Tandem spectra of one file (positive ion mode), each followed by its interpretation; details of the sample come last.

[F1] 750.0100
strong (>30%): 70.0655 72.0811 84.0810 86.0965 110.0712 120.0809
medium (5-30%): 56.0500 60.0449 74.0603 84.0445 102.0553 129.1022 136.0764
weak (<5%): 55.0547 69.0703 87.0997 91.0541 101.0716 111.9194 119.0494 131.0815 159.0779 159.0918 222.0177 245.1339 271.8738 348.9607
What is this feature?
Fragments with one fitting formula: 136.0764 C8H10NO+, 129.1022 C6H13N2O+, 120.0809 C8H10N+, 110.0712 C5H8N3+, 102.0553 C4H8NO2+, 86.0965 C5H12N+, 84.0810 C5H10N+, 84.0445 C4H6NO+, 74.0603 C3H8NO+, 72.0811 C4H10N+, 70.0655 C4H8N+, 60.0449 C2H6NO+, 56.0500 C3H6N+. Commonly read as 136.0764 (tyrosine immonium), 120.0809 (phenylalanine immonium), 110.0712 (histidine immonium), though other structures fit. No formula scored well. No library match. tR 325 s.

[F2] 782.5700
strong (>30%): 86.0965 [C5H12N+] 146.9818
medium (5-30%): 69.0703 [C5H9+] 70.0654 [C4H8N+] 72.0810 [C4H10N+] 84.0445 [C4H6NO+] 84.0808 [C5H10N+] 95.0857 [C7H11+] 110.0710 120.0808 [C8H10N+] 129.1023 136.0755 [C8H10NO+] 429.1486 599.4941
weak (<5%): 60.0448 [C2H6NO+] 147.0143
Which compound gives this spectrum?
Best ion formula, uncertain: C44H81NO8P+. Confidence 0.53. tR 409 s.

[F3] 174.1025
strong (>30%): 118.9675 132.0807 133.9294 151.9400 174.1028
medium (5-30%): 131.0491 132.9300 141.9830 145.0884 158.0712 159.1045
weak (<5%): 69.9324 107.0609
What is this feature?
Fragments with one fitting formula: 158.0712 C9H8N3+, 132.0807 C9H10N+, 107.0609 C6H7N2+. No formula scored well. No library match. tR 537 s.

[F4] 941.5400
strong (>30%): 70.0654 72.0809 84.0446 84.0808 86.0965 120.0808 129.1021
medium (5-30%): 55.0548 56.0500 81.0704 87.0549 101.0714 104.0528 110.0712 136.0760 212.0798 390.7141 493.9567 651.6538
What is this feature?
Fragments with one fitting formula: 136.0760 C8H10NO+, 129.1021 C6H13N2O+, 120.0808 C8H10N+, 110.0712 C5H8N3+, 101.0714 C4H9N2O+, 87.0549 C3H7N2O+, 86.0965 C5H12N+, 84.0808 C5H10N+, 84.0446 C4H6NO+, 81.0704 C6H9+, 72.0809 C4H10N+, 70.0654 C4H8N+, 56.0500 C3H6N+, 55.0548 C4H7+. Commonly read as 136.0760 (tyrosine immonium), 120.0808 (phenylalanine immonium), 86.0965 (leucine or isoleucine immonium), though other structures fit. No formula scored well. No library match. tR 346 s.

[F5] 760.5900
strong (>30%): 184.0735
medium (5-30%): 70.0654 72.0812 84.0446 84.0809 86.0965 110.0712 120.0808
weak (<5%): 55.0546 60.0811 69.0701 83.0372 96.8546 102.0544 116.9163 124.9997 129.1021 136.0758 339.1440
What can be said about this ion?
Fragments with one fitting formula: 120.0808 C8H10N+, 110.0712 C5H8N3+, 86.0965 C5H12N+, 84.0809 C5H10N+, 84.0446 C4H6NO+, 72.0812 C4H10N+, 70.0654 C4H8N+. No formula scored well. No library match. tR 351 s.

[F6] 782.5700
strong (>30%): 70.0655 [C4H8N+] 72.0811 [C4H10N+] 86.0965 [C5H12N+] 146.9819
medium (5-30%): 55.0548 [C4H7+] 69.0701 [C5H9+] 84.0445 [C4H6NO+] 84.0809 [C5H10N+] 102.0547 [C4H8NO2+] 110.0714 120.0808 [C8H10N+] 129.1022 136.0761 [C8H10NO+] 139.8325 207.7694 373.8568
weak (<5%): 56.0501 [C3H6N+] 73.0845 83.0860 [C6H11+] 354.9799
What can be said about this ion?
Tentatively the lipid PC 36:3;O (C44H82NO9P, [M+H-H2O]+). Confidence 0.52. tR 378 s.

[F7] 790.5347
strong (>30%): 120.9661 164.0084 [C2H8NNaO4P+]
medium (5-30%): 57.0703 [C4H9+] 67.0546 [C5H7+] 81.0701 [C6H9+] 83.0859 [C6H11+] 91.0546 [C7H7+] 93.0698 [C7H9+] 95.0855 [C7H11+] 145.9977 [C2H6NNaO3P+] 167.9801 184.0730 341.3057 [C21H41O3+] 605.5510 [C39H73O4+] 649.5171
weak (<5%): 55.0547 69.0702 71.0857 79.0541 82.9712 85.1009 107.0848 119.0857 [C9H11+] 123.1173 124.9378 129.9551 137.0923 185.9903 223.2479 463.2194 650.5201
Which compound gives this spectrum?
Best ion formula, uncertain: C43H78NNaO8P+. Likely class: Glycerophospholipids. Confidence 0.58. tR 705 s.

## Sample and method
Organism: Mus musculus
MS platform: Q Exactive
Preparation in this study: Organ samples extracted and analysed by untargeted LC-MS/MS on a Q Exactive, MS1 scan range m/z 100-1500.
Run details: sex: female
Data set: ABX 3D Mouse Plates 22-28
Tags: 3DMouse
